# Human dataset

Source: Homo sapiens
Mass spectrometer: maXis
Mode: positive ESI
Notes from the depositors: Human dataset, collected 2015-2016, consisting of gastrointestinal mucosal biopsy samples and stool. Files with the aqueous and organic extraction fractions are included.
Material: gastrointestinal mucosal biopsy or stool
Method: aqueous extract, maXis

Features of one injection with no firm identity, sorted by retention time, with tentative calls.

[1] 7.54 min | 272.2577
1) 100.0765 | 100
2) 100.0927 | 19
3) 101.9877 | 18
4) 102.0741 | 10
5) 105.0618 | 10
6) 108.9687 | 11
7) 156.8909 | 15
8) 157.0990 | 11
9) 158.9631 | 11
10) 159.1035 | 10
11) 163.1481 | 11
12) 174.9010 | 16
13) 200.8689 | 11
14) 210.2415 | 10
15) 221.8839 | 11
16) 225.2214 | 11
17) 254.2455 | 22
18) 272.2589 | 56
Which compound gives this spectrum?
Ion formula C16H34NO2+; adduct and structure open.

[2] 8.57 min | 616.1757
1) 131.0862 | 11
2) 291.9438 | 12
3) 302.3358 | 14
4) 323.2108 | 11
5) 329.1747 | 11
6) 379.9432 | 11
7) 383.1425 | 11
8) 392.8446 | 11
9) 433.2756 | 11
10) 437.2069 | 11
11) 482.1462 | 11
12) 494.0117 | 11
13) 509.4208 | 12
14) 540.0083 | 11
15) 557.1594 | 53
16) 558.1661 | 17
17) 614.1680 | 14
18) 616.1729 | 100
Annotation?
Fragments with one fitting formula: 131.0862 C10H11+.

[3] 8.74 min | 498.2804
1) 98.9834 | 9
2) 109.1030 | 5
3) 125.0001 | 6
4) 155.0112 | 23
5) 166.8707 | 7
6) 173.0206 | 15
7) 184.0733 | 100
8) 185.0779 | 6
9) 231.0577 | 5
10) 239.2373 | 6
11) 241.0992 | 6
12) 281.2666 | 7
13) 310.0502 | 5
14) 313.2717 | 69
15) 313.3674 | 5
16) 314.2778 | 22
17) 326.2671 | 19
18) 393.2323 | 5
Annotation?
Likely the lipid LPS 16:0 (C22H44NO9P, [M+H]+).
Fragment ions: m/z 326.2671 C19H36NO3+ (C3H9O6P lost) | m/z 313.2717 C19H37O3+ (C3H8NO6P lost) | m/z 239.2373 C16H31O+ | m/z 184.0733 C5H15NO4P+ | m/z 173.0206 C3H10O6P+ | m/z 125.0001 C2H6O4P+ | m/z 98.9834 H4O4P+

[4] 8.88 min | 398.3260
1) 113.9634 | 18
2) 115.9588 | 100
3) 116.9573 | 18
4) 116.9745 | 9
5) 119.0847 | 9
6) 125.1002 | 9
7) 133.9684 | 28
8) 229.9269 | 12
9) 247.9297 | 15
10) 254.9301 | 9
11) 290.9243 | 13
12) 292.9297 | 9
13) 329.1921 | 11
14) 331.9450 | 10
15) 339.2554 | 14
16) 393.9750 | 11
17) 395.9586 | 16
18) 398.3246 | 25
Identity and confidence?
Tentative composition C23H44NO4+. This scan alone may not settle the call. Much of the strong signal is not assigned to this ion.

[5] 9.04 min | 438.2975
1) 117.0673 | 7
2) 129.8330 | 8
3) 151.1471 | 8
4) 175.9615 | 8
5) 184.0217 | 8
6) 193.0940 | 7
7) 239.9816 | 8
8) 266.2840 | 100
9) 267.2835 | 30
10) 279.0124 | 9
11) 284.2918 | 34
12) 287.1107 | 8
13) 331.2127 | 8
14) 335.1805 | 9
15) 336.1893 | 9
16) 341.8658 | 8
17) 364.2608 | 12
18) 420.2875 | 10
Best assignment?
A weak lead: LPE O-16:1, C21H44NO6P, [M+H]+.
Fragment ions: m/z 420.2875 C21H43NO5P+ (H2O lost) | m/z 364.2608 C18H39NO4P+ (C3H6O2 lost) | m/z 284.2918 C18H38NO+ (C3H7O5P lost) | m/z 266.2840 C18H36N+ (C3H9O6P lost) | m/z 151.1471 C11H19+

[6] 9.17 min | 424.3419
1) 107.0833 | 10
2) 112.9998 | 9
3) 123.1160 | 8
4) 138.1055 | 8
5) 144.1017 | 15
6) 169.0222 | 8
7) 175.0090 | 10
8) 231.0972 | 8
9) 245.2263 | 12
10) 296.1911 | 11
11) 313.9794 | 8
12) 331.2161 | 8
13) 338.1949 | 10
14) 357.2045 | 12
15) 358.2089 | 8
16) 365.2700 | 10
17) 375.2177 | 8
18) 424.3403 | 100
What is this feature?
Tentative composition C25H46NO4+.

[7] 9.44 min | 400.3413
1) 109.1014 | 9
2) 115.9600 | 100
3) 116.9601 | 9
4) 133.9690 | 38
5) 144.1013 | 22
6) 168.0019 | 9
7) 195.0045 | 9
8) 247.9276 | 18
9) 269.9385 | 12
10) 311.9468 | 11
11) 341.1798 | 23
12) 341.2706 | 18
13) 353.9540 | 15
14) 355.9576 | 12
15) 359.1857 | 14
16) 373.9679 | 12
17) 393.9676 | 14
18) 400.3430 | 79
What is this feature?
Tentative composition C23H46NO4+. Much of the strong signal is not assigned to this ion.

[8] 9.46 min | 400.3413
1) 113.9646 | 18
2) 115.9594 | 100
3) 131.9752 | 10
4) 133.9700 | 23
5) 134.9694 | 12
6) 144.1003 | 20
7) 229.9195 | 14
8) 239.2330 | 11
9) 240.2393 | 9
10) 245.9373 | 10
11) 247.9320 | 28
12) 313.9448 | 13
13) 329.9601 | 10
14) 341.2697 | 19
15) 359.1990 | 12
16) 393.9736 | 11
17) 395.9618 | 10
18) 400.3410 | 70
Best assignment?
Tentative composition C23H46NO4+. Much of the strong signal is not assigned to this ion.

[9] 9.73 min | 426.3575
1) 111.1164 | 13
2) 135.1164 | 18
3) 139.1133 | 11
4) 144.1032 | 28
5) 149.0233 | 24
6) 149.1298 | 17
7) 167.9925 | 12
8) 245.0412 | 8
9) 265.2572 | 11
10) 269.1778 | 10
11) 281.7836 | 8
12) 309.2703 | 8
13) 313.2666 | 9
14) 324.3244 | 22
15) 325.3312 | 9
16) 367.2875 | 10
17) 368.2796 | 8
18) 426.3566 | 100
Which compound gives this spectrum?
Tentative composition C25H48NO4+.

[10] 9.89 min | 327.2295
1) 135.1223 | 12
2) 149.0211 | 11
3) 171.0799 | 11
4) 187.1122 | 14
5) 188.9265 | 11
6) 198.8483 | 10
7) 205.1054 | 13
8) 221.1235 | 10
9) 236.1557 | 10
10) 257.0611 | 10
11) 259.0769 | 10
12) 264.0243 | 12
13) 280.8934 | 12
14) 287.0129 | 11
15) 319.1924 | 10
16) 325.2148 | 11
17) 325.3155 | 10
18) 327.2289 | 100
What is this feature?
Ion formula C20H32NaO2+; adduct and structure open. Another ion of the same compound would help confirm this.

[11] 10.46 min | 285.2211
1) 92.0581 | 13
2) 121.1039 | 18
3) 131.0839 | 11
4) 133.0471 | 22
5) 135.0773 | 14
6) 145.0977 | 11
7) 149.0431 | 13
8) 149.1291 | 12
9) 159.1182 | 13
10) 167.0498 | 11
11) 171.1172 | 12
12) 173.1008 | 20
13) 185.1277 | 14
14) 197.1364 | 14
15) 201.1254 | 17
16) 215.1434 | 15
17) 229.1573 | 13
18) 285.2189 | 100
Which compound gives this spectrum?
Tentative composition C20H29O+. This scan alone may not settle the call.

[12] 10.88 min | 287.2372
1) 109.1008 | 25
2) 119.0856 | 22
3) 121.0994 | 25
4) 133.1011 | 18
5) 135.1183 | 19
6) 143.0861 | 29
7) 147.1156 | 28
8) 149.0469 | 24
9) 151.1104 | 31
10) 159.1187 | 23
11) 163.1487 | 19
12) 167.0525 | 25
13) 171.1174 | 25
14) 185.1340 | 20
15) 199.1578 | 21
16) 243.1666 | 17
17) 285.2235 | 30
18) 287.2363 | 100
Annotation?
Tentative composition C20H31O+. Much of the strong signal is not assigned to this ion.

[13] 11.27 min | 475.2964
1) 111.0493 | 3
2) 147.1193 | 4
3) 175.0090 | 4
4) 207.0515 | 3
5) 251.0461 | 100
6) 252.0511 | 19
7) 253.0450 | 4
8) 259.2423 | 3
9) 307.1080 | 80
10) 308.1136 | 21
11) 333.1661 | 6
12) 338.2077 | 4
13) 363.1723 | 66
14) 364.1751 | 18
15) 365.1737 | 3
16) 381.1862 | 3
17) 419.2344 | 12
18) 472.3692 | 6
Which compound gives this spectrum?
Ion C28H44O4P+, likely [M+H]+ of C28H43O4P; structure open.
Chance of each structure for C28H43O4P [M+H]+: bis(2,4-ditert-butylphenyl) hydrogen phosphate, CC(C)(C)c1ccc(OP(=O)(O)Oc2ccc(C(C)(C)C)cc2C(C)(C)C)c(C(C)(C)C)c1, p=0.40 | not listed, p=0.60
Fragment ions: m/z 419.2344 C24H36O4P+ (C4H8 lost) | m/z 363.1723 C20H28O4P+ (C8H16 lost) | m/z 307.1080 C16H20O4P+ (C12H24 lost) | m/z 251.0461 C12H12O4P+

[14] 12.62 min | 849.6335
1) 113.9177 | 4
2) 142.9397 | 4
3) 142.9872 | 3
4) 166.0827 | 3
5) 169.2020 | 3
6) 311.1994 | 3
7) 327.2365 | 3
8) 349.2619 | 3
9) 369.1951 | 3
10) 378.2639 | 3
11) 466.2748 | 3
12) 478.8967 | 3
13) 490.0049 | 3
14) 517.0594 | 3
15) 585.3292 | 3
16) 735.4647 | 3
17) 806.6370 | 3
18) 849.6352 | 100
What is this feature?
Tentative composition C48H91NaO8P+. Another ion of the same compound would help confirm this.

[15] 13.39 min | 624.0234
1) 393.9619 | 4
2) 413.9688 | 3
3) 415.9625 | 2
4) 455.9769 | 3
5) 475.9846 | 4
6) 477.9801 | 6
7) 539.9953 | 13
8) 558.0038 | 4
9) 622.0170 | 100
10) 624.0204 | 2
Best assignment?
Reads as inorganic or metal-containing ion.

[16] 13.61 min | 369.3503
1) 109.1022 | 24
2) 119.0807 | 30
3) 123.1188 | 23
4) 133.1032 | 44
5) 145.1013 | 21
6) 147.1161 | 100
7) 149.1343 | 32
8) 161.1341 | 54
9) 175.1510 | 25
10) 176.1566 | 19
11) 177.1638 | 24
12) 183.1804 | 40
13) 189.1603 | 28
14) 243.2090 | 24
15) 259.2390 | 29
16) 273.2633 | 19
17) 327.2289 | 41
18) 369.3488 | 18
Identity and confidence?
Ion formula C27H45+; adduct and structure open. Much of the strong signal is not assigned to this ion.

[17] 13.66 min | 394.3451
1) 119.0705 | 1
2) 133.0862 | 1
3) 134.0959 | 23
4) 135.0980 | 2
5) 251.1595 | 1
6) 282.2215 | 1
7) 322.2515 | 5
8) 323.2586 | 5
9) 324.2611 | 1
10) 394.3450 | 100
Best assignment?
Tentatively DODPA, CC(C)(C)CC(C)(C)c1ccc(Nc2ccc(C(C)(C)CC(C)(C)C)cc2)cc1 (C28H43N, [M+H]+).
Chance of each structure for C28H43N [M+H]+: DODPA, CC(C)(C)CC(C)(C)c1ccc(Nc2ccc(C(C)(C)CC(C)(C)C)cc2)cc1, p=0.57 | CCCCCC(C)(C)c1ccc(Nc2ccc(C(C)(C)CCCCC)cc2)cc1, p=0.12 | CCC(C)(C)C(C)(C)c1ccc(Nc2ccc(C(C)(C)C(C)(C)CC)cc2)cc1, p=0.04 | not listed, p=0.27
Fragment ions: m/z 394.3450 C28H44N+ (precursor) | m/z 322.2515 C23H32N+ (C5H12 lost) | m/z 134.0959 C9H12N+

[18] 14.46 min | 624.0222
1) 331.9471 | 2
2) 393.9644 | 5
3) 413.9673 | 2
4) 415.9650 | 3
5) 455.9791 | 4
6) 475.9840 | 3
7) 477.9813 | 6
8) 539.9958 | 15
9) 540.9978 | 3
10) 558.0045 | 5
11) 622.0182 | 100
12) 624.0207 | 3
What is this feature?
Reads as inorganic or metal-containing ion. This scan alone may not settle the call.

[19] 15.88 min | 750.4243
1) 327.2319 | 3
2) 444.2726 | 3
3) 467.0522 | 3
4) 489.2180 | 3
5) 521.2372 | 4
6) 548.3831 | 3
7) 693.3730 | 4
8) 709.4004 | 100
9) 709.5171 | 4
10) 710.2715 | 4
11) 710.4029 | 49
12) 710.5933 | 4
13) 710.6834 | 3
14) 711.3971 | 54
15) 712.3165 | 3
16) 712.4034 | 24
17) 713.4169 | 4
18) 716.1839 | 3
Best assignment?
Tentative formulas, best first: C36H64NO15+ (score 0.25, explains 66%).

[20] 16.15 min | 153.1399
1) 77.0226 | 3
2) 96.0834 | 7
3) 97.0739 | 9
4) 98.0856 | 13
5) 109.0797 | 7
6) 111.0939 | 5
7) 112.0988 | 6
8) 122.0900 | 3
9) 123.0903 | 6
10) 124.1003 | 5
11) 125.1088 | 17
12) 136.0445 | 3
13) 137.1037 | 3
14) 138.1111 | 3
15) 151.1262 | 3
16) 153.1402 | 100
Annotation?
Losses from the precursor: C2H4 to 125.1088, C3H6 to 111.0939.

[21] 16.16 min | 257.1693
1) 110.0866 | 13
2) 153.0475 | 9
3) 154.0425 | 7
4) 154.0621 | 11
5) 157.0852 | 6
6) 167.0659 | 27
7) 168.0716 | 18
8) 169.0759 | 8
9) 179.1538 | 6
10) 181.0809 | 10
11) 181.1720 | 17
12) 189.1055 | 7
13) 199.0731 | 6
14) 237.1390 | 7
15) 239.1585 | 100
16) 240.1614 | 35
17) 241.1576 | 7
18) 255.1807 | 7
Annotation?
Losses from the precursor: H2O to 239.1585.

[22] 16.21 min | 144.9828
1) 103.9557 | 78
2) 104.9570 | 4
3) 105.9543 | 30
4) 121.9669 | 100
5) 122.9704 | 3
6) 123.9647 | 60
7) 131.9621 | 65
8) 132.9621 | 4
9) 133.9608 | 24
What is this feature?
Reads as inorganic or metal-containing ion.

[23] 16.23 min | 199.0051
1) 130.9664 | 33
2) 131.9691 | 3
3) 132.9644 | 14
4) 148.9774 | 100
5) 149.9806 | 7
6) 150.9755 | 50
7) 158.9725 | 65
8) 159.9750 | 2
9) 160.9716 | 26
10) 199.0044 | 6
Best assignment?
Reads as inorganic or metal-containing ion.

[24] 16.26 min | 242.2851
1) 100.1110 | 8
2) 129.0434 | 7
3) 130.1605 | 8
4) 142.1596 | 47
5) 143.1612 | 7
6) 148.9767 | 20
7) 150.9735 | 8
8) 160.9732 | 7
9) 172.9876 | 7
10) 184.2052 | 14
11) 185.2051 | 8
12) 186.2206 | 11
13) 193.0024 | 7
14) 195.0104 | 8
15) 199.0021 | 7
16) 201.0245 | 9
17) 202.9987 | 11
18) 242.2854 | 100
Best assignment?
Tentatively Tetrabutylammonium, CCCC[N+](CCCC)(CCCC)CCCC (C16H36N, [M]+).

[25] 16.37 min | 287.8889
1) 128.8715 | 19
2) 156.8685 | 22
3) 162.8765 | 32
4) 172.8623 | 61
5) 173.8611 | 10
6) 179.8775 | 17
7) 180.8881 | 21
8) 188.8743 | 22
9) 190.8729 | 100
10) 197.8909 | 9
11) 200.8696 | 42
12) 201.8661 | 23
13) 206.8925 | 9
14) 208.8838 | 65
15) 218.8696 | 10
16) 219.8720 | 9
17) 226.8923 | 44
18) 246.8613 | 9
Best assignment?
Reads as inorganic or metal-containing ion. This scan alone may not settle the call.

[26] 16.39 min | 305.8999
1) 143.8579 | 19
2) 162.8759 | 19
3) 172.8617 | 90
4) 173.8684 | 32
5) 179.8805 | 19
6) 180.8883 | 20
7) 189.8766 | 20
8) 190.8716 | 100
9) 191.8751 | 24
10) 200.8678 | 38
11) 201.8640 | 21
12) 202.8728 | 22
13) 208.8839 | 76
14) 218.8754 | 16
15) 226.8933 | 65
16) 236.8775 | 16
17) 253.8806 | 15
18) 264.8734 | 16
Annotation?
Reads as inorganic or metal-containing ion.

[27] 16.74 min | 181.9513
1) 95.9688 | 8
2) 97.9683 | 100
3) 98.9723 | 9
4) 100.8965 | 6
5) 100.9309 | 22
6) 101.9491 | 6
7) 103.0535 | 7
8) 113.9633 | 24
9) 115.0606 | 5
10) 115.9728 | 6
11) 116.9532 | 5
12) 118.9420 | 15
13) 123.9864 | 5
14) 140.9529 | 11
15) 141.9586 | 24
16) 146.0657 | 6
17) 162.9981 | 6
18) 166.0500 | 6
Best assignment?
Reads as inorganic or metal-containing ion.
